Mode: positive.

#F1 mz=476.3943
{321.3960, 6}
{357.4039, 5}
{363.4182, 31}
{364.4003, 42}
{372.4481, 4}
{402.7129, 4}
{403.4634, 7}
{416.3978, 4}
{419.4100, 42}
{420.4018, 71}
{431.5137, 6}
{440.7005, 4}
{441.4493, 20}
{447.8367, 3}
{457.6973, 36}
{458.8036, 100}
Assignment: Ion formula probably C26H54NO6+. This scan alone may not settle the call. Much of the strong signal is not assigned to this ion. Elutes at 1673 s.

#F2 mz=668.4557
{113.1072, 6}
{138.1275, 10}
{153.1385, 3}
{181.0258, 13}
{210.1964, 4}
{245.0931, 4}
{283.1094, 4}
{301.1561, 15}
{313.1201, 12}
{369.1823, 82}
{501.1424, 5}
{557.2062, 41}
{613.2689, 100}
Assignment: Fragments with one fitting formula: 138.1275 C9H16N+, 113.1072 C6H13N2+. Elutes at 1693 s.

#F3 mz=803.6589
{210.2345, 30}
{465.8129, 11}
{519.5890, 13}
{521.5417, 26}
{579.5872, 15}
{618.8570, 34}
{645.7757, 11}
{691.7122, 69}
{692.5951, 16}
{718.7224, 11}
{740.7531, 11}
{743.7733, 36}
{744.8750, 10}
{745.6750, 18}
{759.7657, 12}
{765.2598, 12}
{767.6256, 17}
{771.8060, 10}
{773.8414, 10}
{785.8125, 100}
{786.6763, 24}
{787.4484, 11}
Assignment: Ion formula probably C44H92NaO10+. Another ion of the same compound would help confirm this. Much of the strong signal is not assigned to this ion. Elutes at 1668 s.

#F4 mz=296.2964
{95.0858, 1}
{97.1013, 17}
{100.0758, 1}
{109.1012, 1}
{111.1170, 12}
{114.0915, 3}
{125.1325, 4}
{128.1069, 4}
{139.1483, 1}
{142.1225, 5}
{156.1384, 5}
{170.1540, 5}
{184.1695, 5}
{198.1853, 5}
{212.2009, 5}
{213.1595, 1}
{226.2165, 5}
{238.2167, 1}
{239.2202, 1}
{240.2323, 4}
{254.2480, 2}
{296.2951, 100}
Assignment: C19H38NO+; most likely C19H37NO as [M+H]+. No structure assigned. Elutes at 1679 s.
Peak assignments: 95.0858 C7H11+; 97.1013 C7H13+; 100.0758 C5H10NO+; 109.1012 C8H13+; 111.1170 C8H15+; 114.0915 C6H12NO+; 125.1325 C9H17+; 128.1069 C7H14NO+; 139.1483 C10H19+; 142.1225 C8H16NO+; 156.1384 C9H18NO+; 170.1540 C10H20NO+; 184.1695 C11H22NO+; 198.1853 C12H24NO+ (C7H14 lost); 212.2009 C13H26NO+ (C6H12 lost); 226.2165 C14H28NO+ (C5H10 lost); 238.2167 C15H28NO+ (C4H10 lost); 240.2323 C15H30NO+ (C4H8 lost); 254.2480 C16H32NO+ (C3H6 lost); 296.2951 C19H38NO+ (precursor)

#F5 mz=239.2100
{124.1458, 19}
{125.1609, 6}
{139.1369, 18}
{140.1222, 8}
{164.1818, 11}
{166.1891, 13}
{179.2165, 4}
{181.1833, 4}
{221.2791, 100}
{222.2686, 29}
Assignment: Ion formula C14H27N2O+; adduct and structure open. This scan alone may not settle the call. Much of the strong signal is not assigned to this ion. Elutes at 1673 s.

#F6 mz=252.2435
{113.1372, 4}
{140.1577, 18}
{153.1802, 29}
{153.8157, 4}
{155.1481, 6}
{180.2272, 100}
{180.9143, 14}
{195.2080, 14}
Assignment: Ion formula C15H30N3+; adduct and structure open. This scan alone may not settle the call. Much of the strong signal is not assigned to this ion. Elutes at 1699 s.

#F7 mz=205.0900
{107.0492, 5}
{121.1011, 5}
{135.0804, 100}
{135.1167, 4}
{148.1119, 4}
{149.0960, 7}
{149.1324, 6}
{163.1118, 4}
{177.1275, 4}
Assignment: Ranked ion formulas (unconfirmed): C9H17O3S+ 0.11. Elutes at 1671 s.

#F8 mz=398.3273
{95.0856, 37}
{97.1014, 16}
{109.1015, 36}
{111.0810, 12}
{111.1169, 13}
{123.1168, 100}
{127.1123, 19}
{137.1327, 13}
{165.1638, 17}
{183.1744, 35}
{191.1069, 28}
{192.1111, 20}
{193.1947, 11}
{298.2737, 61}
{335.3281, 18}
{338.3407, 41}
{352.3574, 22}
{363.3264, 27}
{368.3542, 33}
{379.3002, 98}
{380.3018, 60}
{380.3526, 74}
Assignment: Fragments with one fitting formula: 165.1638 C12H21+, 137.1327 C10H17+, 127.1123 C8H15O+, 123.1168 C9H15+, 111.1169 C8H15+, 111.0810 C7H11O+, 109.1015 C8H13+, 97.1014 C7H13+, 95.0856 C7H11+. Elutes at 1672 s.

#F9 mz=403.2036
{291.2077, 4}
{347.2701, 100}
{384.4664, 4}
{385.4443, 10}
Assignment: Ion formula probably C23H32O4P+. This scan alone may not settle the call. Much of the strong signal is not assigned to this ion. Elutes at 1683 s.

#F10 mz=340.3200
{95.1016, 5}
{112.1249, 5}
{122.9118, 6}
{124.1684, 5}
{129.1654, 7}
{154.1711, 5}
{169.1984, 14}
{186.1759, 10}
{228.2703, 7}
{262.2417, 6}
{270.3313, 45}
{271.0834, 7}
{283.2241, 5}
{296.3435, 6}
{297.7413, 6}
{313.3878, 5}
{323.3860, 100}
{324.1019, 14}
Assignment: Ion formula probably C21H42NO2+. This scan alone may not settle the call. Much of the strong signal is not assigned to this ion. Elutes at 1678 s.

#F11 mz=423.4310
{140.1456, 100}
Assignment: Ion formula probably C27H55N2O+. This scan alone may not settle the call. Much of the strong signal is not assigned to this ion. Elutes at 1688 s.

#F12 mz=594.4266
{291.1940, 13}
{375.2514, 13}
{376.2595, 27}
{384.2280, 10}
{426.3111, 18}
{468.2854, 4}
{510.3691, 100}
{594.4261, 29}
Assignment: Ranked ion formulas (unconfirmed): C36H56N3O4+ 0.29. Elutes at 1689 s.

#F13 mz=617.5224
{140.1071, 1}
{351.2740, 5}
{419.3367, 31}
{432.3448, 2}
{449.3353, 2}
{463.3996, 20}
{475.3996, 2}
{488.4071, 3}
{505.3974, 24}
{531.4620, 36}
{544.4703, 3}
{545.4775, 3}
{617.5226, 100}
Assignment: Likely inorganic or metal-containing ion. This scan alone may not settle the call. Elutes at 1688 s.

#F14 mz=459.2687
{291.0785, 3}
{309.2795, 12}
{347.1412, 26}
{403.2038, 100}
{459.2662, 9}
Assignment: Ion formula probably C27H40O4P+. Elutes at 1675 s.
Peak assignments: 347.1412 C19H24O4P+; 403.2038 C23H32O4P+ (C4H8 lost); 459.2662 C27H40O4P+ (precursor)

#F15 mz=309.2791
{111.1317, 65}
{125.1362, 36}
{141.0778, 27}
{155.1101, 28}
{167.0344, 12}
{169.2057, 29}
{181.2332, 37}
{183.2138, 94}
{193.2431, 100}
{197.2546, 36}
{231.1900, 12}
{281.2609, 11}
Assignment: Ion formula probably C20H37O2+. This scan alone may not settle the call. Much of the strong signal is not assigned to this ion. Elutes at 1667 s.

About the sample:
Organism or sample type: Homo sapiens
Acquired on: LTQ Orbitrap Velos
Method: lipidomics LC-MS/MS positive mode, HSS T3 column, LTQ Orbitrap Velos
Time: 48 h
Material: primary human airway epithelial cells
Treatment: mock infection
Project: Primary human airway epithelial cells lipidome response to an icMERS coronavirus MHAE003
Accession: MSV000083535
